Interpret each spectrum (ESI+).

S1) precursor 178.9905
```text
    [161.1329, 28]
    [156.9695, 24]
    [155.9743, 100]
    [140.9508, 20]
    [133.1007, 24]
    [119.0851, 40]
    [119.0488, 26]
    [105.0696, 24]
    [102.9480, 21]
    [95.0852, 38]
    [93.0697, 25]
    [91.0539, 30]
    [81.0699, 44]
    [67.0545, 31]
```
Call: Probably not a sample metabolite as such: iron adduct ion, FeC6H7N2O+. Observed at 340 s.

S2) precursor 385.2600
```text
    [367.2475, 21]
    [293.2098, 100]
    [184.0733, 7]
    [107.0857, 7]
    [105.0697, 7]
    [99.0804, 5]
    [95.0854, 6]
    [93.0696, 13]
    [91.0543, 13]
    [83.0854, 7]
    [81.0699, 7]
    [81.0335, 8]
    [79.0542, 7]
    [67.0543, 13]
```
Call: Tentative formulas, best first: C22H33N4O2+ 0.41. Small ions: 107.0857 C8H11+, 105.0697 C8H9+, 99.0804 C6H11O+, 95.0854 C7H11+, 93.0696 C7H9+, 91.0543 C7H7+, 83.0854 C6H11+, 81.0699 C6H9+, 81.0335 C5H5O+, 79.0542 C6H7+, 67.0543 C5H7+. Observed at 342 s.

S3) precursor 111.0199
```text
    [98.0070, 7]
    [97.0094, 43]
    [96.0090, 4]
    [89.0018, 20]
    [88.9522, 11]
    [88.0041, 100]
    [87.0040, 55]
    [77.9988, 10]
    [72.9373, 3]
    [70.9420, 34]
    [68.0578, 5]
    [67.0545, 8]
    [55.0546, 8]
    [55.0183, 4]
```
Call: Not annotated. Observed at 343 s.

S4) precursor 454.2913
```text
    [411.2495, 4]
    [393.2396, 26] <C19H38O6P+ (loss of C2H7NO)>
    [300.2883, 5] <C18H38NO2+ (loss of C3H7O5P)>
    [283.2816, 10]
    [282.2784, 100] <C18H36NO+ (loss of C3H9O6P)>
    [184.0726, 5] <C5H15NO4P+>
    [155.0101, 28] <C3H8O5P+>
    [109.1010, 3]
    [98.9840, 10] <H4O4P+>
    [95.0854, 5] <C7H11+>
    [83.0855, 4]
    [81.0700, 5] <C6H9+>
    [72.0446, 4]
    [71.0494, 5] <C4H7O+>
```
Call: Likely the lipid LPE 16:0 (C21H44NO7P, [M+H]+). Observed at 343 s.

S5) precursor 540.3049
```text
    [540.3036, 6] <precursor>
    [482.2328, 3]
    [481.2320, 29] <C23H39NaO7P+ (loss of C3H9N)>
    [213.9559, 3]
    [184.0729, 9]
    [146.9814, 18] <C2H5NaO4P+>
    [105.1103, 3]
    [104.1068, 100] <C5H14NO+>
    [86.0964, 19] <C5H12N+>
```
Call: Likely formula C26H48NO7P ([M+Na]+, ion C26H48NNaO7P+). Class: Glycerophospholipids. Observed at 343 s.

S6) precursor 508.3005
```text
    [508.3018, 9] <precursor>
    [465.2601, 15]
    [447.2461, 9] <C20H41NaO7P+ (loss of C2H7NO)>
    [433.2315, 14] <C19H39NaO7P+ (loss of C3H9NO)>
    [367.3209, 3]
    [238.0445, 20] <C5H14NNaO6P+>
    [195.0025, 100] <C3H9NaO6P+>
    [184.0732, 10]
    [176.9921, 15] <C3H7NaO5P+>
```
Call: Likely formula C22H48NO8P ([M+Na]+, ion C22H48NNaO8P+). Observed at 344 s.

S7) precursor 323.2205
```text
    [305.1881, 60]
    [291.1929, 100]
    [263.1777, 51]
    [223.1319, 67] <C13H19O3+ (loss of C6H12O)>
    [193.1219, 74] <C12H17O2+ (loss of C7H14O2)>
    [145.1007, 64] <C11H13+ (loss of C8H18O4)>
    [107.0852, 75] <C8H11+>
    [99.0803, 33] <C6H11O+>
    [97.0647, 55] <C6H9O+>
    [95.0854, 67] <C7H11+>
    [83.0855, 72] <C6H11+>
    [81.0700, 87] <C6H9+>
    [79.0543, 55] <C6H7+>
    [67.0544, 59] <C5H7+>
```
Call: Best ion formula, uncertain: C19H31O4+. Observed at 344 s.

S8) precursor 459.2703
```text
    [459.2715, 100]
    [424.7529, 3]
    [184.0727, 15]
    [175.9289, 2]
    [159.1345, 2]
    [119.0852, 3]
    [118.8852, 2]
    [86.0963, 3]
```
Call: Small ions: 119.0852 C9H11+, 86.0963 C5H12N+. Observed at 345 s.

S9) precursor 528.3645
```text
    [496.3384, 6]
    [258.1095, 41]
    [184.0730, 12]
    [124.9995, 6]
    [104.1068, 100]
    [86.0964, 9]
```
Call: Tentative formulas, best first: C25H55NO8P+ 0.51. If right, neutral C25H54NO8P, [M+H]+. If C25H55NO8P+: main product ions: 496.3384 C24H51NO7P+, 258.1095 C8H21NO6P+, 184.0730 C5H15NO4P+, 124.9995 C2H6O4P+, 104.1068 C5H14NO+, 86.0964 C5H12N+. Observed at 345 s.

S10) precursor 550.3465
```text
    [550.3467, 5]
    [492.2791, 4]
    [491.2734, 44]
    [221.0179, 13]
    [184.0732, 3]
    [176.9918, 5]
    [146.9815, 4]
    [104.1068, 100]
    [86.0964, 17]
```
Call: Tentative formulas, best first: C25H54NNaO8P+ 0.84. If right, neutral C25H54NO8P, [M+Na]+. If C25H54NNaO8P+: fragments: 491.2734 C22H45NaO8P+, 221.0179 C5H11NaO6P+, 176.9918 C3H7NaO5P+, 104.1068 C5H14NO+, 86.0964 C5H12N+. Losses from the precursor: C3H9N to 491.2734. Observed at 346 s.

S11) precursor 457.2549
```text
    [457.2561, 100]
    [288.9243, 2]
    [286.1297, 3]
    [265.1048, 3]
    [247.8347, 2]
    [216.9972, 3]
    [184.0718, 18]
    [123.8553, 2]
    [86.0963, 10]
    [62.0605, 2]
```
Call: Small ions: 86.0963 C5H12N+, 62.0605 C2H8NO+. Observed at 346 s.

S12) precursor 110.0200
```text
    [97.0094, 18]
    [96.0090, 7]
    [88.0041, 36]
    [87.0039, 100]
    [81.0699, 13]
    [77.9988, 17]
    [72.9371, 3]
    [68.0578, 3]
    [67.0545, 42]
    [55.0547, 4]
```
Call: Probably not a sample metabolite as such: magnesium adduct ion, MgC2H4N3O+. A better scan would help confirm this. Observed at 346 s.

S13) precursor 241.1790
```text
    [208.8829, 18]
    [199.1481, 15]
    [185.1321, 17]
    [177.1273, 16] <C12H17O+ (loss of C2H8O2)>
    [173.1328, 14] <C13H17+ (loss of CH8O3)>
    [171.1167, 17] <C13H15+ (loss of CH10O3)>
    [159.1166, 30] <C12H15+ (loss of C2H10O3)>
    [135.1165, 21] <C10H15+ (loss of C4H10O3)>
    [131.0853, 16] <C10H11+ (loss of C4H14O3)>
    [95.0855, 25] <C7H11+ (loss of C7H14O3)>
    [93.0699, 28] <C7H9+ (loss of C7H16O3)>
    [81.0698, 44] <C6H9+ (loss of C8H16O3)>
    [71.0493, 100] <C4H7O+ (loss of C10H18O2)>
    [67.0546, 17] <C5H7+ (loss of C9H18O3)>
```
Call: Likely formula C14H24O3 ([M+H]+, ion C14H25O3+). Observed at 347 s.
Chance of each structure for C14H24O3 [M+H]+: methyl 12-methoxydodeca-9,11-dienoate, COC=CC=CCCCCCCCC(=O)OC, p=0.20; something else, p=0.80

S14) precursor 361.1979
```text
    [361.1976, 100] <precursor>
    [275.1609, 14] <C15H24NaO3+ (loss of C4H6O2)>
    [237.1094, 36] <C11H18NaO4+ (loss of C8H12O)>
    [131.0854, 3] <C10H11+>
    [119.0851, 3] <C9H11+>
    [117.0696, 2] <C9H9+>
    [107.0854, 2] <C8H11+>
    [105.0695, 5] <C8H9+>
    [95.0852, 7] <C7H11+>
    [93.0696, 8] <C7H9+>
    [91.0540, 7] <C7H7+>
    [81.0699, 8] <C6H9+>
    [79.0541, 8] <C6H7+>
    [67.0544, 7] <C5H7+>
```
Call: Best ion formula, uncertain: C19H30NaO5+. A better scan would help confirm this. Observed at 347 s.

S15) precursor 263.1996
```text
    [263.2003, 100] <precursor>
    [175.1118, 26] <C12H15O+ (loss of C5H12O)>
    [161.1324, 34] <C12H17+ (loss of C5H10O2)>
    [147.1165, 39] <C11H15+ (loss of C6H12O2)>
    [133.1010, 41] <C10H13+ (loss of C7H14O2)>
    [121.1008, 32] <C9H13+ (loss of C8H14O2)>
    [119.0853, 49] <C9H11+ (loss of C8H16O2)>
    [107.0854, 32] <C8H11+ (loss of C9H16O2)>
    [105.0696, 42] <C8H9+ (loss of C9H18O2)>
    [95.0854, 29] <C7H11+ (loss of C10H16O2)>
    [93.0698, 63] <C7H9+ (loss of C10H18O2)>
    [91.0538, 29] <C7H7+ (loss of C10H20O2)>
    [81.0699, 34] <C6H9+ (loss of C11H18O2)>
    [79.0542, 31] <C6H7+ (loss of C11H20O2)>
```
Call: Tentatively the lipid FA 17:3;O (C17H28O3, [M+H-H2O]+). Observed at 347 s.

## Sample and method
Organism: Mus musculus
Acquired on: Q Exactive
Preparation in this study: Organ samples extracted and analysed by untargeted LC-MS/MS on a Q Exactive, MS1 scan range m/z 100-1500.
Sex: female
Dataset: ABX 3D Mouse Plates 22-28
Accession: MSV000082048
